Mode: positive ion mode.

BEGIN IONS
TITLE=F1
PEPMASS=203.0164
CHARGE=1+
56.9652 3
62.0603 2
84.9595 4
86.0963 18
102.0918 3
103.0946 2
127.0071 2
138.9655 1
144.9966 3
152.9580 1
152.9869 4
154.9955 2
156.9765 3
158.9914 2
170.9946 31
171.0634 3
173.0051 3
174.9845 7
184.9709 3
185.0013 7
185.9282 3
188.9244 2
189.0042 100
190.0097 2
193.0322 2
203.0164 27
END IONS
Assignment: Likely calcium adduct ion: CaC5H11N2O2S+. This scan alone may not settle the call. RT = 2.8 min

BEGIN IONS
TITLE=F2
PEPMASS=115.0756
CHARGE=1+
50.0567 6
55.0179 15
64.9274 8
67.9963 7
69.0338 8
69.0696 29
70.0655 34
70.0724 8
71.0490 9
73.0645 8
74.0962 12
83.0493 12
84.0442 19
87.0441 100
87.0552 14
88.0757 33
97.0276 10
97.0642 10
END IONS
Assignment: Precursor loses H2O to 97.0642, C2H4 to 87.0441, CH4O to 83.0493, CH2O2 to 69.0696. RT = 2.8 min

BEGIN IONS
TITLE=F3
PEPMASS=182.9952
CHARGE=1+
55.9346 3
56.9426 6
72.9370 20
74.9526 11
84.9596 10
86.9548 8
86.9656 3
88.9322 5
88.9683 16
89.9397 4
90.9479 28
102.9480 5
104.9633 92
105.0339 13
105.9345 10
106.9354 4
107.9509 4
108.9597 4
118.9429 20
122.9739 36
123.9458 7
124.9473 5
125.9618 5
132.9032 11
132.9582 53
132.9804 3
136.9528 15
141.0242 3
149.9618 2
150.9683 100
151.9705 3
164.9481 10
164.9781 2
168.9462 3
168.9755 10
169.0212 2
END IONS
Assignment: Reads as inorganic or metal-containing ion. RT = 2.8 min

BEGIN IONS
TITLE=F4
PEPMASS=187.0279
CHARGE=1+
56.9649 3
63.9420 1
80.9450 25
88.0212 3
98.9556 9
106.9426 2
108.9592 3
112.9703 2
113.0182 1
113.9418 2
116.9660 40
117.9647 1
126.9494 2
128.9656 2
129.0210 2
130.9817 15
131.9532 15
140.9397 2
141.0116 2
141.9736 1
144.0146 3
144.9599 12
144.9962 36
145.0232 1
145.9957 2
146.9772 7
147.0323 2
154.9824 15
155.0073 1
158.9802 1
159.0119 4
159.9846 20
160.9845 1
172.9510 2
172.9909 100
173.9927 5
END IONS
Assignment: Reads as inorganic or metal-containing ion. RT = 2.8 min

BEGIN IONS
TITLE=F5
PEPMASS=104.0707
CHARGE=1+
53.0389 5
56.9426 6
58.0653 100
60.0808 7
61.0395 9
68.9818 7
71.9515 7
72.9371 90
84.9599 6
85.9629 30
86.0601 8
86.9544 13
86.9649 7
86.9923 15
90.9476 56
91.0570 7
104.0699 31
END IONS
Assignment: Tentatively 2-aminobutyric acid, CCC(N)C(=O)O (C4H9NO2, [M+H]+). Much of the strong signal is not assigned to this ion. RT = 2.8 min

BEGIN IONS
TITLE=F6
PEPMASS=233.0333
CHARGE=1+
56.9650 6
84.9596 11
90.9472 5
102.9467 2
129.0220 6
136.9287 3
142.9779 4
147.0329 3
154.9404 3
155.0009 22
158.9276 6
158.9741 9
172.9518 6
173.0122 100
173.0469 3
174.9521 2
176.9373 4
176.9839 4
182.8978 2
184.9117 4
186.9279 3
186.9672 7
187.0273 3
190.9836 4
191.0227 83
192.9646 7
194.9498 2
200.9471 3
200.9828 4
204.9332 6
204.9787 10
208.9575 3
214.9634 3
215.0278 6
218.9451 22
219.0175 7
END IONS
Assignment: Reads as inorganic or metal-containing ion. RT = 2.8 min

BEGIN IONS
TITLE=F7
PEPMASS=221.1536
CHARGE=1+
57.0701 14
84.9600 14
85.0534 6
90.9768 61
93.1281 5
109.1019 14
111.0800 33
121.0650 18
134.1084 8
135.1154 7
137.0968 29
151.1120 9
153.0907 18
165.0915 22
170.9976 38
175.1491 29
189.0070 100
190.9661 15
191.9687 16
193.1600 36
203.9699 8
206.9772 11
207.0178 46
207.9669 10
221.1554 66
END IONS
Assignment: Precursor loses CH2O2 to 175.1491, C4H8 to 165.0915, C5H8 to 153.0907. RT = 2.9 min

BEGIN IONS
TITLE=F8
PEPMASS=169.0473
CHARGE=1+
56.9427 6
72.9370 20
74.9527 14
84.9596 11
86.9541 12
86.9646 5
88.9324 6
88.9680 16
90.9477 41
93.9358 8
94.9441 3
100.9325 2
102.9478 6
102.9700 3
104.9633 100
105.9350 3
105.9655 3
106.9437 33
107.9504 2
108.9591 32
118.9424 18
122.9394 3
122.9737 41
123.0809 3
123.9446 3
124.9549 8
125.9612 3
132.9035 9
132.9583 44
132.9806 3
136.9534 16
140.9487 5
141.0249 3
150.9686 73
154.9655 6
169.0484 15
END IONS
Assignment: Reads as inorganic or metal-containing ion. RT = 2.9 min

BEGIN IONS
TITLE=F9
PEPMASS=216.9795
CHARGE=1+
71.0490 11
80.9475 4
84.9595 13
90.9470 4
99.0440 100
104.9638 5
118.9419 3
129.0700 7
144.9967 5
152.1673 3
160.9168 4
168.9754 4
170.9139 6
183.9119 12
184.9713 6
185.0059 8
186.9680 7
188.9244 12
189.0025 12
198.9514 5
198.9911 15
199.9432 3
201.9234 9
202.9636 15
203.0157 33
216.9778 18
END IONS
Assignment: Unassigned. RT = 2.9 min

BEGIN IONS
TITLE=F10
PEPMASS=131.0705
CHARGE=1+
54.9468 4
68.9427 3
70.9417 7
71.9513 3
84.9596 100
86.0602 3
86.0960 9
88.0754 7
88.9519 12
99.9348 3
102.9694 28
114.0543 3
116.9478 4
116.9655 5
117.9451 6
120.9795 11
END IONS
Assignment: No confident match or formula. RT = 2.9 min

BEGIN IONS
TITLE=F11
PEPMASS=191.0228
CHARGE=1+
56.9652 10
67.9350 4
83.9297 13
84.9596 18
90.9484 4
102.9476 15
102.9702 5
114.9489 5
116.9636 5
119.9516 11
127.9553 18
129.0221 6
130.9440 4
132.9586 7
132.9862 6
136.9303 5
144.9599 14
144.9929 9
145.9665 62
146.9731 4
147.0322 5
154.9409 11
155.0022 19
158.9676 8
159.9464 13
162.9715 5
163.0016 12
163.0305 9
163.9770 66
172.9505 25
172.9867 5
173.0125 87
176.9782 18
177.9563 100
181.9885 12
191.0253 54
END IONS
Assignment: Reads as inorganic or metal-containing ion. RT = 2.9 min

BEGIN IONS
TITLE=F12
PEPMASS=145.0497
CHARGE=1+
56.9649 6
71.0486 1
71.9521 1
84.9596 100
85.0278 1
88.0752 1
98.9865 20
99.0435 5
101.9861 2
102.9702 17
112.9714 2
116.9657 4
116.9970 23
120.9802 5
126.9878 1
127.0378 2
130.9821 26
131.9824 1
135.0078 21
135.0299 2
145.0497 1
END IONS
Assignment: Tentative composition C6H9O4+. Much of the strong signal is not assigned to this ion. RT = 2.9 min

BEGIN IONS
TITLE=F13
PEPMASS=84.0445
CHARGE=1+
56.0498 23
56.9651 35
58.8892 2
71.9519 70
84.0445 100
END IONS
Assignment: Ion formula C4H6NO+; adduct and structure open. This ion alone may not settle the call. RT = 2.9 min

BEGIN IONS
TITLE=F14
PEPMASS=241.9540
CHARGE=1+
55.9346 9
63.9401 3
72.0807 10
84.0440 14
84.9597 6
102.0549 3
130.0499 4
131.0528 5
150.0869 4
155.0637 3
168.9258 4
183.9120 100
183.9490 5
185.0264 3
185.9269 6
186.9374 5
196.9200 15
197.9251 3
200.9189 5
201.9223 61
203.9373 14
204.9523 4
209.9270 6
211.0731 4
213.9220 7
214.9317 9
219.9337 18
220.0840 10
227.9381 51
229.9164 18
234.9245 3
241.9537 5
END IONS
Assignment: Reads as inorganic or metal-containing ion. RT = 2.9 min

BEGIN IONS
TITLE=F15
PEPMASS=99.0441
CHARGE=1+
54.9675 7
57.0336 10 C3H5O+
62.9291 9
70.0633 6
71.0491 100 C4H7O+
71.0600 27
81.0335 10 C5H5O+
81.0699 14
83.0852 20
97.0081 13
99.0432 99 C5H7O2+ (precursor)
END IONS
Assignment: Tentative composition C5H7O2+. RT = 2.9 min

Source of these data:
Species: Mus musculus
Instrument: Q Exactive HF
Material: pancreatic islets
Title: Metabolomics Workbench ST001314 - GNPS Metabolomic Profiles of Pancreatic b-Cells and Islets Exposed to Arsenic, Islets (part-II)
